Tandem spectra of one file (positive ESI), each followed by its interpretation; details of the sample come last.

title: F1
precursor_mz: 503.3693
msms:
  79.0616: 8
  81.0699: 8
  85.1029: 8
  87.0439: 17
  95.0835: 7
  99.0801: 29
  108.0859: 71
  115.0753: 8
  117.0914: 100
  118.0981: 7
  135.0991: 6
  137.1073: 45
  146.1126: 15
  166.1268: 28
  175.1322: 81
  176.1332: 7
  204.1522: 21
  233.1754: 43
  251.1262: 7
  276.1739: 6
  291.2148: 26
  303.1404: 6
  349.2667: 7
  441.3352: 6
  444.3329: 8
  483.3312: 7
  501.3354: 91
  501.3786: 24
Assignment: Small ions: 137.1073 C8H13N2+, 118.0981 C4H12N3O+, 117.0914 C6H13O2+, 115.0753 C6H11O2+, 87.0439 C4H7O2+, 81.0699 C6H9+. Observed at 6.6 min.

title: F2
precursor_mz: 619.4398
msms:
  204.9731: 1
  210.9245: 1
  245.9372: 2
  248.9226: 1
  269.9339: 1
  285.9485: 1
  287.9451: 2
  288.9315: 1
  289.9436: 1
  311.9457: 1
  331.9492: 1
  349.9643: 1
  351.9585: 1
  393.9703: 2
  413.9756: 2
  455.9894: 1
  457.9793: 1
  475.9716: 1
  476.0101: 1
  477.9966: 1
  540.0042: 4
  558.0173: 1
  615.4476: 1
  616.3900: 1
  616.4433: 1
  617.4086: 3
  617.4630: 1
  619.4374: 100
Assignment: The ion is C31H64NaO10+. This ion alone may not settle the call. Observed at 6.6 min.

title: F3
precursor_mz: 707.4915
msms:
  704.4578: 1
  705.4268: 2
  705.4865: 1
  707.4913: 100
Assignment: Ion formula probably C35H72NaO12+. This ion alone may not settle the call. Observed at 6.6 min.
